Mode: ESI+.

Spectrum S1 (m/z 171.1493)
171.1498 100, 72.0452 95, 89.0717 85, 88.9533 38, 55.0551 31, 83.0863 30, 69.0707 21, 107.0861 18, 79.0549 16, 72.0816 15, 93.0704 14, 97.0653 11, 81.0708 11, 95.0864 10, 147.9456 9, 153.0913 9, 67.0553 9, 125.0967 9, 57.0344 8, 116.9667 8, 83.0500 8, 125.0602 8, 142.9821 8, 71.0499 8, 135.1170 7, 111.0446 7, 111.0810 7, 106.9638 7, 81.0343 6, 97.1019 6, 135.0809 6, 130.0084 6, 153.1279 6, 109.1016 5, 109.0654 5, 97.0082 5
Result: C9H19N2O+; most likely C9H18N2O as [M+H]+. No structure assigned. tR 1.3 min.
Peak assignments: 55.0551: C4H7+ | 57.0344: C3H5O+ | 67.0553: C5H7+ | 69.0707: C5H9+ | 71.0499: C4H7O+ | 72.0452: C3H6NO+ loss of C6H13N | 72.0816: C4H10N+ loss of C5H9NO | 79.0549: C6H7+ loss of C3H12N2O | 81.0343: C5H5O+ loss of C4H14N2 | 81.0708: C6H9+ loss of C3H10N2O | 83.0500: C5H7O+ loss of C4H12N2 | 83.0863: C6H11+ loss of C3H8N2O | 89.0717: C3H9N2O+ loss of C6H10 | 93.0704: C7H9+ loss of C2H10N2O | 95.0864: C7H11+ loss of C2H8N2O | 97.0653: C6H9O+ loss of C3H10N2 | 97.1019: C7H13+ loss of C2H6N2O | 107.0861: C8H11+ loss of CH8N2O | 109.1016: C8H13+ loss of CH6N2O | 111.0810: C7H11O+ loss of C2H8N2 | 125.0967: C8H13O+ loss of CH6N2 | 171.1498: C9H19N2O+ precursor

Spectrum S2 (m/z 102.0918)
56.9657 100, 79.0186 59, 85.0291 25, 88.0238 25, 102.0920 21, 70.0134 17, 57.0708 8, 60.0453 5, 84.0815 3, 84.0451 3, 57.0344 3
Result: Best ion formula, uncertain: C5H12NO+. A better scan would help confirm this. Some main peaks are unassigned, so the spectrum may be mixed. tR 1.2 min.

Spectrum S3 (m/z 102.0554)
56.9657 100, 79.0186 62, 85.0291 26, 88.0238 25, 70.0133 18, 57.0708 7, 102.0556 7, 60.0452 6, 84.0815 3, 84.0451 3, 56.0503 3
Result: Best ion formula, uncertain: C4H8NO2+. Some main peaks are unassigned, so the spectrum may be mixed. tR 1.2 min.

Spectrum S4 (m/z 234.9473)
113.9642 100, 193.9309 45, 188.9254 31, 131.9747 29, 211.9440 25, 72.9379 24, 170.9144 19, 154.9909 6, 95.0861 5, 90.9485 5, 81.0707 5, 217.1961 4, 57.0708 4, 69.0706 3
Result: Reads as inorganic or metal-containing ion. tR 1.2 min.

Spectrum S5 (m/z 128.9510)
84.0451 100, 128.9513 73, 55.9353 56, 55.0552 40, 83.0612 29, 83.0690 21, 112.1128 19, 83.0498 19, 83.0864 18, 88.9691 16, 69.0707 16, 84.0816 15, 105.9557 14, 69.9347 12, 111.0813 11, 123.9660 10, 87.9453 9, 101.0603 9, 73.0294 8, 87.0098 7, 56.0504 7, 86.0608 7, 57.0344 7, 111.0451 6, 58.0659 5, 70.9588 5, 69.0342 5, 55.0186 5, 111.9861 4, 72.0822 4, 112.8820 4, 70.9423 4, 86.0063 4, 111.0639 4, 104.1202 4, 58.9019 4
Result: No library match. Formula: undetermined. tR 1.2 min.

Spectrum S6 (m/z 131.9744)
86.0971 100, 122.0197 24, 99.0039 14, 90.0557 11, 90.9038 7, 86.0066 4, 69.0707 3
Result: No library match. Formula: undetermined. tR 1.0 min.

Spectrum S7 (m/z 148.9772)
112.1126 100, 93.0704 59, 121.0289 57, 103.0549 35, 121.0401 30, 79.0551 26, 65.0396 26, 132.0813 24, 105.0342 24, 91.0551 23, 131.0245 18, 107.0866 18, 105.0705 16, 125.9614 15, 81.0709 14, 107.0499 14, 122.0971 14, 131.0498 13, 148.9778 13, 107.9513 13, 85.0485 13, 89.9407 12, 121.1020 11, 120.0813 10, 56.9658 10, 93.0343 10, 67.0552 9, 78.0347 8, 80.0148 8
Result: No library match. Formula: undetermined. tR 1.2 min.

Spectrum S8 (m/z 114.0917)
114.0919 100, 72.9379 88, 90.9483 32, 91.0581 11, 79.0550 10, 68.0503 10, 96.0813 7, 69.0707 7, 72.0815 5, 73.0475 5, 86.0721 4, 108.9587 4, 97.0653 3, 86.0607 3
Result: C6H12NO+; most likely C6H11NO as [M+H]+. No structure assigned. tR 1.2 min.

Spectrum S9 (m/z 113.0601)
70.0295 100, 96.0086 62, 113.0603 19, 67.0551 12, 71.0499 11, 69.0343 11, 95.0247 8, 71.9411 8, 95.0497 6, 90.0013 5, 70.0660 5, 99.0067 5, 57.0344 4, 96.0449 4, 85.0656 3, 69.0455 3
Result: C6H9O2+; most likely C6H8O2 as [M+H]+. No structure assigned. tR 1.2 min.

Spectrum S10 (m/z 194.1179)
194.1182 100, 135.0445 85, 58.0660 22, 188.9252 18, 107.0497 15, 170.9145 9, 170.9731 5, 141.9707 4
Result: [M]+ of C11H16NO2; a weak lead is (4-carboxyphenyl)methyl-trimethylazanium, C[N+](C)(C)Cc1ccc(C(=O)O)cc1 or something close to it. tR 1.1 min.
Peak assignments: 58.0660: C3H8N+ | 107.0497: C7H7O+ loss of C4H9NO | 135.0445: C8H7O2+ loss of C3H9N | 194.1182: C11H16NO2+ precursor
Candidates for C11H16NO2 [M]+, with the chance of each: (4-carboxyphenyl)methyl-trimethylazanium, C[N+](C)(C)Cc1ccc(C(=O)O)cc1: 0.45 | (3-carboxyphenyl)methyl-trimethylazanium, C[N+](C)(C)Cc1cccc(C(=O)O)c1: 0.03 | not listed: 0.52

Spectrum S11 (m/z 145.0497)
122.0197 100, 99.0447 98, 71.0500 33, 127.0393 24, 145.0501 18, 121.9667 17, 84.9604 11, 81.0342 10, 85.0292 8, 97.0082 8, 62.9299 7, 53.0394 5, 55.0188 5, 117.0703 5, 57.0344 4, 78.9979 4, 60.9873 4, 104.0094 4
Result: The ion is C6H9O4+. tR 1.2 min.
Peak assignments: 53.0394: C4H5+ loss of C2H4O4 | 55.0188: C3H3O+ loss of C3H6O3 | 57.0344: C3H5O+ loss of C3H4O3 | 71.0500: C4H7O+ loss of C2H2O3 | 81.0342: C5H5O+ loss of CH2O2 + H2O | 85.0292: C4H5O2+ loss of C2H4O2 | 99.0447: C5H7O2+ loss of CH2O2 | 127.0393: C6H7O3+ loss of H2O | 145.0501: C6H9O4+ precursor

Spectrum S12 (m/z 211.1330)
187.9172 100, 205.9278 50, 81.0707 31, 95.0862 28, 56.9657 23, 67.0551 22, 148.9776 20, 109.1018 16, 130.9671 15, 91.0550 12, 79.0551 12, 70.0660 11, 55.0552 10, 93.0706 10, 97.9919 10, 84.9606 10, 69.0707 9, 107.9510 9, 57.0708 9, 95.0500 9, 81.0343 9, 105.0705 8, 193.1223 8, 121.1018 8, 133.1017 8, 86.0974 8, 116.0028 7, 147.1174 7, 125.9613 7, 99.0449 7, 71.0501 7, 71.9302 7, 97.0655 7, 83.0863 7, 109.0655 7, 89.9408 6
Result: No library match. Formula: undetermined. Fragments with one fitting formula: 147.1174 C11H15+, 133.1017 C10H13+, 121.1018 C9H13+, 109.1018 C8H13+, 109.0655 C7H9O+, 105.0705 C8H9+, 99.0449 C5H7O2+, 97.0655 C6H9O+, 95.0862 C7H11+, 95.0500 C6H7O+, 93.0706 C7H9+, 91.0550 C7H7+, 86.0974 C5H12N+, 83.0863 C6H11+, 81.0707 C6H9+, 81.0343 C5H5O+, 79.0551 C6H7+, 71.0501 C4H7O+, 69.0707 C5H9+, 67.0551 C5H7+, 57.0708 C4H9+, 55.0552 C4H7+. tR 1.2 min.

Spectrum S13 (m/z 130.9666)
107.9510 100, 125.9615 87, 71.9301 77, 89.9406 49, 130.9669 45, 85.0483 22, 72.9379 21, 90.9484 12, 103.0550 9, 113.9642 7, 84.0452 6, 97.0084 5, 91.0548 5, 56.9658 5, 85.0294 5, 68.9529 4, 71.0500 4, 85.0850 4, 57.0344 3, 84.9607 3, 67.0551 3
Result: Reads as inorganic or metal-containing ion. tR 1.1 min.

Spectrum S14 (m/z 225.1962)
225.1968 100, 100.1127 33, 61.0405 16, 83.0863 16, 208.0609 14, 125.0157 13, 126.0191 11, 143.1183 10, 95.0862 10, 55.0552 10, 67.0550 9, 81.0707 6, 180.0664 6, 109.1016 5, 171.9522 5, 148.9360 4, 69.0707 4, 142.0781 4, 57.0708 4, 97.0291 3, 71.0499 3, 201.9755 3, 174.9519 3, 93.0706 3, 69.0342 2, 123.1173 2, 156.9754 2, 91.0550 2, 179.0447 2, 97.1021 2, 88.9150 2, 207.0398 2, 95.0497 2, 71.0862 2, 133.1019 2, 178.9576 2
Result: [M+H]+ of C13H24N2O, probably Dicyclohexylurea, O=C(NC1CCCCC1)NC1CCCCC1. Class: Organic carbonic acids and derivatives. tR 1.3 min.
Peak assignments: 55.0552: C4H7+ | 57.0708: C4H9+ | 67.0550: C5H7+ | 69.0342: C4H5O+ | 69.0707: C5H9+ | 71.0499: C4H7O+ | 71.0862: C5H11+ | 81.0707: C6H9+ | 83.0863: C6H11+ from *C1CCCCC1 | 91.0550: C7H7+ | 93.0706: C7H9+ | 95.0497: C6H7O+ | 95.0862: C7H11+ | 97.1021: C7H13+ | 100.1127: C6H14N+ from *NC1CCCCC1 | 109.1016: C8H13+ | 123.1173: C9H15+ | 133.1019: C10H13+ loss of C3H12N2O | 143.1183: C7H15N2O+ from *NC(=O)NC1CCCCC1 | 225.1968: C13H25N2O+ precursor
Candidates for C13H24N2O [M+H]+, with the chance of each: Dicyclohexylurea, O=C(NC1CCCCC1)NC1CCCCC1: 0.77 | not listed: 0.23

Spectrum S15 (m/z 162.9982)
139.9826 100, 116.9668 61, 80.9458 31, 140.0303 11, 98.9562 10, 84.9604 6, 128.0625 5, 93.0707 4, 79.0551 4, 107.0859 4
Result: Reads as inorganic or metal-containing ion. A better scan would help confirm this. tR 1.3 min.

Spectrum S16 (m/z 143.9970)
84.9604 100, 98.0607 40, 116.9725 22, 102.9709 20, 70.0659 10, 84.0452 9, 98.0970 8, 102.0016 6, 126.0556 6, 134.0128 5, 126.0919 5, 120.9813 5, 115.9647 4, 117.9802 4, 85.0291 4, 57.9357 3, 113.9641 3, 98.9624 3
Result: Likely calcium adduct ion: CaC4H5N2Na+. A better scan would help confirm this. tR 1.2 min.

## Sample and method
Organism or sample type: Mus musculus
Acquired on: Q Exactive Plus
Health: influenza
Treatment: influenza A virus infection
Material: lung tissue
Extract: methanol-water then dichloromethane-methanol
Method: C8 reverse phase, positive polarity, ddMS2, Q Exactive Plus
Latitude and longitude as deposited: 35.19 N, 97.44 W
Title: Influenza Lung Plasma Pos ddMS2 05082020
